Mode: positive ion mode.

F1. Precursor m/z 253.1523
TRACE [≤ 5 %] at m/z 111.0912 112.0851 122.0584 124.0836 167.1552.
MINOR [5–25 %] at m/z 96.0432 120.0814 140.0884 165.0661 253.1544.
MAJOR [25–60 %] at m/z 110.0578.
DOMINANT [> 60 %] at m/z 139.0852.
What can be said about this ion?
Formula candidates: C13H21N2O3+ (score 0.21, explains 67%). Eluted at 4.3 min.

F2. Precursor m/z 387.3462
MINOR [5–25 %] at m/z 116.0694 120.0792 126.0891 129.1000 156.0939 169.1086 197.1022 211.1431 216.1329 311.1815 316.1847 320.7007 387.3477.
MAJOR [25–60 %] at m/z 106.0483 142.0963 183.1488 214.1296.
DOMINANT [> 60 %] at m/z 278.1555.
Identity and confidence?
Small ions: 116.0694 C5H10NO2+, 106.0483 C3H8NO3+. Eluted at 4.7 min.

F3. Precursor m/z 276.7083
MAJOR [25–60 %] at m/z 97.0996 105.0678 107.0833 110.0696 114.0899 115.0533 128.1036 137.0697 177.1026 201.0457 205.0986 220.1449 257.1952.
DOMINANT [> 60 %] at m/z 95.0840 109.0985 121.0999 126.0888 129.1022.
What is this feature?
Unknown. Eluted at 5.0 min.

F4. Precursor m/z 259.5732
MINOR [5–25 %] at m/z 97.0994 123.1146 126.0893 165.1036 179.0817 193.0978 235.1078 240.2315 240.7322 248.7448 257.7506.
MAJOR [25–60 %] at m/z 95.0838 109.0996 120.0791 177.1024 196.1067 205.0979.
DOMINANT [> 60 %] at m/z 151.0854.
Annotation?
Not annotated. Eluted at 5.1 min.

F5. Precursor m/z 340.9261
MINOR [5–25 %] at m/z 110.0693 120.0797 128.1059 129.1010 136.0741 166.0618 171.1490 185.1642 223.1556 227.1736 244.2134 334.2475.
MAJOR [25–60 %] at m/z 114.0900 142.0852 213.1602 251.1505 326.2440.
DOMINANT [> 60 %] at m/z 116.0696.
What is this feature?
Small ions: 116.0696 C5H10NO2+. Eluted at 5.4 min.

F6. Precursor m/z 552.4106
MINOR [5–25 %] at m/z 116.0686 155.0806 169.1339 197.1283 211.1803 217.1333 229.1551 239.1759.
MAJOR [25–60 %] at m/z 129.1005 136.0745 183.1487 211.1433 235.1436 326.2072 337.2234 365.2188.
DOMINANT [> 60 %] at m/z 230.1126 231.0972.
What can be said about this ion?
Small ions: 169.1339 C9H17N2O+, 116.0686 C5H10NO2+. Eluted at 5.7 min.

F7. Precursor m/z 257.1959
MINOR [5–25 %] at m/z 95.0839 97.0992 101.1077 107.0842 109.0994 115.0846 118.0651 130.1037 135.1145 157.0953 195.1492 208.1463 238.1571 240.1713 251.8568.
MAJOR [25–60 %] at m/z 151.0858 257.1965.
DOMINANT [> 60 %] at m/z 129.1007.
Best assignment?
The ion at 129.1007 would be the monomer if this is a proton-bound dimer. Formula candidates: C12H25N4O2+ (score 0.79, explains 68%). If right, neutral C12H24N4O2, [M+H]+. Assuming C12H25N4O2+: fragment formulas: 195.1492 C11H19N2O+, 157.0953 C7H13N2O2+, 135.1145 C10H15+, 118.0651 C8H8N+, 115.0846 C5H11N2O+, 109.0994 C8H13+, 107.0842 C8H11+, 101.1077 C5H13N2+, 97.0992 C7H13+, 95.0839 C7H11+. Eluted at 5.9 min.

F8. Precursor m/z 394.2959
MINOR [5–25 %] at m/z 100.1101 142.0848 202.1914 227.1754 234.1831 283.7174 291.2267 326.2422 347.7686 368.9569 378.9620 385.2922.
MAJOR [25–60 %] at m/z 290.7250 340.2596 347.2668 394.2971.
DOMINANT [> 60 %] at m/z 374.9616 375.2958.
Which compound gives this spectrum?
Losses from the precursor: 3 H2O to 340.2596. Small ions: 100.1101 C6H14N+. Eluted at 6.2 min.

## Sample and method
Organism: Xenorhabdus
Instrument: impact
Study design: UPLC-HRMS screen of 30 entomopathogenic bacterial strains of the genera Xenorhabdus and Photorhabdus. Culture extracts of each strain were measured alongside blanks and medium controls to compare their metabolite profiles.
Preparation in this study: Bacterial culture extracts analysed by UPLC-HRMS on a Bruker impact QTOF instrument.
Dataset: Xenorhabdus Photorhabdus GoetheUni
Tags: Xenorhabdus, Photorhabus
